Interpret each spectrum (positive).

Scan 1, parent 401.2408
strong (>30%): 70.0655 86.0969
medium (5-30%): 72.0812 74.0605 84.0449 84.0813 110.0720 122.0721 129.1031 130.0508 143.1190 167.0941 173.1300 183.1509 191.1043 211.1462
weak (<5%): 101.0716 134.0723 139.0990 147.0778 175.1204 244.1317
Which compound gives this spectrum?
Tentative composition C18H33N4O6+. Confidence 0.75. RT 2.4 min.
Peak formulas, by exact mass: 143.1190 = C7H15N2O+; 134.0723 = C7H8N3+; 130.0508 = C5H8NO3+; 129.1031 = C6H13N2O+; 122.0721 = C6H8N3+; 110.0720 = C5H8N3+; 101.0716 = C4H9N2O+; 86.0969 = C5H12N+; 84.0813 = C5H10N+; 84.0449 = C4H6NO+; 74.0605 = C3H8NO+; 72.0812 = C4H10N+; 70.0655 = C4H8N+

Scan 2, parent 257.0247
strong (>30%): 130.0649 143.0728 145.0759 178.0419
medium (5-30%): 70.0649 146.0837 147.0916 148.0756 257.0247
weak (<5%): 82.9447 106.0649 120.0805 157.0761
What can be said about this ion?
Tentative composition C11H11Cl2N2O+. Confidence 0.84. RT 2.8 min.
Peak formulas, by exact mass: 257.0247 = precursor; 178.0419 = C10H9ClN+ (loss of CH2ClNO); 157.0761 = C10H9N2+ (loss of CH2Cl2O); 148.0756 = C9H10NO+ (loss of C2HCl2N); 147.0916 = C9H11N2+ (loss of C2Cl2O); 145.0759 = C9H9N2+ (loss of C2H2Cl2O); 143.0728 = C10H9N+•; 130.0649 = C9H8N+ (loss of C2H3Cl2NO); 120.0805 = C8H10N+ (loss of C3HCl2NO); 106.0649 = C7H8N+ (loss of C4H3Cl2NO); 82.9447 = CHCl2+ (loss of C10H10N2O); 70.0649 = C4H8N+ (loss of C7H3Cl2NO)

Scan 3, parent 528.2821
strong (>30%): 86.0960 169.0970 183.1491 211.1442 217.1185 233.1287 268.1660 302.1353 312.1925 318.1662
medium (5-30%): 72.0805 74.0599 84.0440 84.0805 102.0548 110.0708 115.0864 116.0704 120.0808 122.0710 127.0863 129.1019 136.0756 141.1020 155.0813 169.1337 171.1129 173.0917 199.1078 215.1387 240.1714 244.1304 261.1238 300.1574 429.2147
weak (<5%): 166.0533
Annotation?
Tentative composition C27H38N5O6+. Class: Carboxylic acids and derivatives. Confidence 0.81. RT 3.0 min.
Peak formulas, by exact mass: 318.1662 = C13H24N3O6+; 312.1925 = C15H26N3O4+; 302.1353 = C12H20N3O6+; 268.1660 = C13H22N3O3+; 261.1238 = C14H17N2O3+; 240.1714 = C12H22N3O2+; 233.1287 = C13H17N2O2+; 217.1185 = C9H17N2O4+; 215.1387 = C10H19N2O3+; 211.1442 = C11H19N2O2+; 199.1078 = C9H15N2O3+; 183.1491 = C10H19N2O+; 173.0917 = C7H13N2O3+; 171.1129 = C8H15N2O2+; 169.1337 = C9H17N2O+; 169.0970 = C8H13N2O2+; 155.0813 = C7H11N2O2+; 141.1020 = C7H13N2O+; 136.0756 = C8H10NO+; 129.1019 = C6H13N2O+; 127.0863 = C6H11N2O+; 122.0710 = C6H8N3+; 120.0808 = C8H10N+; 116.0704 = C5H10NO2+; 115.0864 = C5H11N2O+; 110.0708 = C5H8N3+; 102.0548 = C4H8NO2+; 86.0960 = C5H12N+; 84.0805 = C5H10N+; 84.0440 = C4H6NO+; 74.0599 = C3H8NO+; 72.0805 = C4H10N+

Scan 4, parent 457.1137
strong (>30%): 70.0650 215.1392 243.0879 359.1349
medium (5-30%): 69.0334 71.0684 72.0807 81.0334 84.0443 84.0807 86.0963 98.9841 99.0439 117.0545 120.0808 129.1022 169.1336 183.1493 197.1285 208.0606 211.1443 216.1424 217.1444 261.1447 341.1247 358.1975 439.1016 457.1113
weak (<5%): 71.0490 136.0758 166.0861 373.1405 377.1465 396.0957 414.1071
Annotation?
[M+H]+ of C17H21N4O9P; a weak lead is flavin mononucleotide, Cc1cc2nc3c(O)nc(=O)nc-3n(CC(O)C(O)C(O)COP(=O)(O)O)c2cc1C or something close to it. Class: Pteridines and derivatives. Confidence 0.62. RT 2.9 min.
Ranked candidates for C17H21N4O9P [M+H]+: flavin mononucleotide, Cc1cc2nc3c(O)nc(=O)nc-3n(CC(O)C(O)C(O)COP(=O)(O)O)c2cc1C 0.24; Cc1cc2nc3c(=O)[nH]c(=O)nc-3n(CC(O)C(OP(=O)(O)O)C(O)CO)c2cc1C 0.05; Cc1cc2nc3c(=O)[nH]c(=O)nc-3n(CC(O)C(O)C(CO)OP(=O)(O)O)c2cc1C 0.05; something else 0.66
Peak formulas, by exact mass: 457.1113 = precursor; 439.1016 = C17H20N4O8P+ (loss of H2O); 414.1071 = C16H21N3O8P+ (loss of HNCO); 396.0957 = C16H19N3O7P+ (loss of CH3NO2); 377.1465 = C17H21N4O6+ (loss of HPO3); 359.1349 = C17H19N4O5+ (loss of H3PO4); 243.0879 = C12H11N4O2+; 211.1443 = C11H19N2O2+; 208.0606 = C10H10NO4+; 197.1285 = C10H17N2O2+; 169.1336 = C9H17N2O+; 166.0861 = C9H12NO2+; 136.0758 = C8H10NO+; 129.1022 = C6H13N2O+; 120.0808 = C8H10N+; 117.0545 = C5H9O3+; 99.0439 = C5H7O2+; 98.9841 = H4O4P+; 86.0963 = C5H12N+; 84.0807 = C5H10N+; 84.0443 = C4H6NO+; 81.0334 = C5H5O+; 72.0807 = C4H10N+; 71.0490 = C4H7O+; 70.0650 = C4H8N+; 69.0334 = C4H5O+

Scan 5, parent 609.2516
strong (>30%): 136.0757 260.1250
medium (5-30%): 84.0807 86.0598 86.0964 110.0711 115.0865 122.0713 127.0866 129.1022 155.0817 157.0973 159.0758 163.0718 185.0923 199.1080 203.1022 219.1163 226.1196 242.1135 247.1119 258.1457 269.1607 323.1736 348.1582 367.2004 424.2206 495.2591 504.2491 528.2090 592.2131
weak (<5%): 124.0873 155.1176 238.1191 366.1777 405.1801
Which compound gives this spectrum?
Low-mass fragments fit 159.0758 C6H11N2O3+, 157.0973 C7H13N2O2+, 155.0817 C7H11N2O2+, 136.0757 C8H10NO+, 129.1022 C6H13N2O+, 127.0866 C6H11N2O+, 122.0713 C6H8N3+, 115.0865 C5H11N2O+, 110.0711 C5H8N3+, 86.0964 C5H12N+, 86.0598 C4H8NO+, 84.0807 C5H10N+. Often a marker: 136.0757 (tyrosine immonium), 110.0711 (histidine immonium); isomers are possible. No formula scored well. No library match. RT 2.1 min.

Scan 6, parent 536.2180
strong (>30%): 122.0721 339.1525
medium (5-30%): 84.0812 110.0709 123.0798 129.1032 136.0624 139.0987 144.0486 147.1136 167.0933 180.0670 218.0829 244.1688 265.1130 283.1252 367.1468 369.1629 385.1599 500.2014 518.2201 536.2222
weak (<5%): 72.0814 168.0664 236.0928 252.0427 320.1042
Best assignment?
Low-mass fragments fit 110.0709 C5H8N3+, 84.0812 C5H10N+. No formula scored well. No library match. RT 1.2 min.

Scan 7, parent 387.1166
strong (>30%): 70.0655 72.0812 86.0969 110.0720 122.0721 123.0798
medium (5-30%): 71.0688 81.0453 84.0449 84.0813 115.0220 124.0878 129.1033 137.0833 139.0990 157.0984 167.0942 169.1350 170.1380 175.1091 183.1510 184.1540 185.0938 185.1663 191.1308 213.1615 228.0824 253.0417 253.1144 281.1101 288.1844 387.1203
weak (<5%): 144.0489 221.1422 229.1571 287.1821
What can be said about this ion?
Low-mass fragments fit 86.0969 C5H12N+, 84.0813 C5H10N+, 84.0449 C4H6NO+, 81.0453 C4H5N2+, 72.0812 C4H10N+, 70.0655 C4H8N+. Often a marker: 86.0969 (leucine or isoleucine immonium), 70.0655 (proline immonium); isomers are possible. No formula scored well. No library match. RT 2.9 min.

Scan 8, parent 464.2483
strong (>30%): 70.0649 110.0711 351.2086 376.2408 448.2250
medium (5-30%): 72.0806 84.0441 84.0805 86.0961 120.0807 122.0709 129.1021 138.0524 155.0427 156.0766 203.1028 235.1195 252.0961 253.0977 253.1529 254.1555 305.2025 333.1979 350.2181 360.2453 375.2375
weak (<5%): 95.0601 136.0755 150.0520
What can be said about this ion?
Likely formula C20H35N5O6 ([M+Na]+, ion C20H35N5NaO6+). This scan alone may not settle the call. Confidence 0.87. RT 2.1 min.
Ranked candidates for C20H35N5O6 [M+Na]+: CC(C)CC(N)C(=O)NC(C(=O)N1CCCC1C(=O)NC(CC(N)=O)C(=O)O)C(C)C (in silico) 0.10; something else 0.90
Peak formulas, by exact mass: 375.2375 = C18H32N4NaO3+ (loss of C2H3NO3); 350.2181 = C17H28N5O3+ (loss of C3H7NaO3); 253.1529 = C11H22N2NaO3+; 253.0977 = C15H13N2O2+; 252.0961 = C9H15N3NaO4+; 235.1195 = C11H15N4O2+; 203.1028 = C8H15N2O4+; 156.0766 = C6H10N3O2+; 155.0427 = C4H8N2NaO3+; 138.0524 = C5H9NNaO2+; 136.0755 = C8H10NO+; 129.1021 = C6H13N2O+; 122.0709 = C6H8N3+; 120.0807 = C8H10N+; 110.0711 = C5H8N3+; 95.0601 = C5H7N2+; 86.0961 = C5H12N+; 84.0805 = C5H10N+; 84.0441 = C4H6NO+; 72.0806 = C4H10N+; 70.0649 = C4H8N+

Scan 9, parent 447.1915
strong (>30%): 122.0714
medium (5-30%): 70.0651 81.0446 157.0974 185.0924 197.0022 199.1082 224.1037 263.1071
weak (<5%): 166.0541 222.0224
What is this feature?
Tentative composition C18H31N4O7S+. This ion alone may not settle the call. Confidence 0.68. RT 1.2 min.
Peak formulas, by exact mass: 263.1071 = C10H19N2O4S+ (loss of C8H12N2O3); 224.1037 = C10H14N3O3+; 222.0224 = C10H8NO3S+; 199.1082 = C9H15N2O3+; 197.0022 = C7H5N2O3S+; 185.0924 = C8H13N2O3+; 166.0541 = C5H12NO3S+; 157.0974 = C7H13N2O2+; 122.0714 = C6H8N3+; 81.0446 = C4H5N2+; 70.0651 = C4H8N+

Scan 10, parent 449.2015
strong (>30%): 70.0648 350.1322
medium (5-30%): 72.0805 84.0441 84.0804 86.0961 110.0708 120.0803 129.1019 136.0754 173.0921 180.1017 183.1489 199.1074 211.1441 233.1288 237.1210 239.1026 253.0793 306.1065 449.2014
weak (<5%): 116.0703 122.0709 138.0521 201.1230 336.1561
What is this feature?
Low-mass fragments fit 173.0921 C7H13N2O3+, 120.0803 C8H10N+, 110.0708 C5H8N3+, 86.0961 C5H12N+, 84.0804 C5H10N+, 84.0441 C4H6NO+, 72.0805 C4H10N+, 70.0648 C4H8N+. Often a marker: 86.0961 (leucine or isoleucine immonium), 70.0648 (proline immonium); isomers are possible. No formula scored well. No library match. RT 2.9 min.

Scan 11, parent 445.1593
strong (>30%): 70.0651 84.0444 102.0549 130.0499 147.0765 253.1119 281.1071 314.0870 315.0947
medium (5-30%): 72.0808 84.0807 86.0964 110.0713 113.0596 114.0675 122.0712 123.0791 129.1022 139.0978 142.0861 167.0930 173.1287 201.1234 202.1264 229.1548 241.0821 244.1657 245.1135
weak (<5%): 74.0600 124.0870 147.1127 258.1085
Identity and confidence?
Low-mass fragments fit 173.1287 C8H17N2O2+, 147.0765 C5H11N2O3+, 139.0978 C6H11N4+, 130.0499 C5H8NO3+, 129.1022 C6H13N2O+, 122.0712 C6H8N3+, 113.0596 C6H9O2+, 110.0713 C5H8N3+, 102.0549 C4H8NO2+, 86.0964 C5H12N+, 84.0807 C5H10N+, 84.0444 C4H6NO+, 72.0808 C4H10N+, 70.0651 C4H8N+. Often a marker: 110.0713 (histidine immonium), 86.0964 (leucine or isoleucine immonium), 84.0444 (glutamate or glutamine fragment); isomers are possible. Tentative formulas, best first: C18H21N8O6+ (100% of fragment height). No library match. RT 2.7 min.

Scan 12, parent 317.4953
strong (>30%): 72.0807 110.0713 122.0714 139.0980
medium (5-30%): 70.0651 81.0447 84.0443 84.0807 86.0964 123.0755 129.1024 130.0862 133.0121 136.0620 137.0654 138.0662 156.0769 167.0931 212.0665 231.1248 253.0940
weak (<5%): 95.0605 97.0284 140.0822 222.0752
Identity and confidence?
Low-mass fragments fit 110.0713 C5H8N3+, 86.0964 C5H12N+, 84.0807 C5H10N+, 84.0443 C4H6NO+, 81.0447 C4H5N2+, 72.0807 C4H10N+, 70.0651 C4H8N+. Often a marker: 110.0713 (histidine immonium), 84.0807 (lysine or pipecolate immonium), 70.0651 (proline immonium); isomers are possible. No formula scored well. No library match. RT 1.1 min.

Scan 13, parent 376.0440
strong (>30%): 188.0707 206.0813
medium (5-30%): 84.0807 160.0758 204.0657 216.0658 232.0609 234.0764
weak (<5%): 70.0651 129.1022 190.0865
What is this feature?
Low-mass fragments fit 84.0807 C5H10N+. Tentative formulas, best first: C16H14N3O4S2+ (98% of fragment height). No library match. RT 1.2 min.

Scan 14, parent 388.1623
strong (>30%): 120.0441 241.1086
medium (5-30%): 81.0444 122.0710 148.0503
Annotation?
[M+H]+ of C18H21N5O5, probably Cc1ncc(CNc2ccc(C(=O)NC(CCC(=O)O)C(=O)O)cc2)c(N)n1. Confidence 0.72. RT 1.7 min.
Ranked candidates for C18H21N5O5 [M+H]+: Cc1ncc(CNc2ccc(C(=O)NC(CCC(=O)O)C(=O)O)cc2)c(N)n1 0.72; something else 0.28
Peak formulas, by exact mass: 241.1086 = C13H13N4O+ (piece *C(=O)c1ccc(NCc2cnc(C)nc2N)cc1); 148.0503 = C7H6N3O+; 122.0710 = C6H8N3+ (piece *Cc1cnc(C)nc1N); 120.0441 = C7H6NO+; 81.0444 = C4H5N2+

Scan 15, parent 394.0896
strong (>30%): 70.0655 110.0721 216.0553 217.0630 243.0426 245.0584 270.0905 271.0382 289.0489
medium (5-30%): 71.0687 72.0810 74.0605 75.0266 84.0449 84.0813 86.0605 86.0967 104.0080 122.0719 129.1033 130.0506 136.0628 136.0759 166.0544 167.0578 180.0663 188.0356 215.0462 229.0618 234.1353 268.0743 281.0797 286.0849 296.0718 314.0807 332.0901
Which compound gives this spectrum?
Low-mass fragments fit 136.0759 C8H10NO+, 130.0506 C5H8NO3+, 86.0967 C5H12N+, 86.0605 C4H8NO+, 84.0813 C5H10N+, 84.0449 C4H6NO+, 74.0605 C3H8NO+, 72.0810 C4H10N+, 70.0655 C4H8N+. Often a marker: 84.0813 (lysine or pipecolate immonium), 84.0449 (glutamate or glutamine fragment), 70.0655 (proline immonium); isomers are possible. No formula scored well. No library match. RT 1.2 min.

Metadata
Organism or sample type: Escherichia coli
MS platform: Orbitrap ID-X
Extract: XAD resin
Method: Orbitrap ID-X LC-MS/MS
Project: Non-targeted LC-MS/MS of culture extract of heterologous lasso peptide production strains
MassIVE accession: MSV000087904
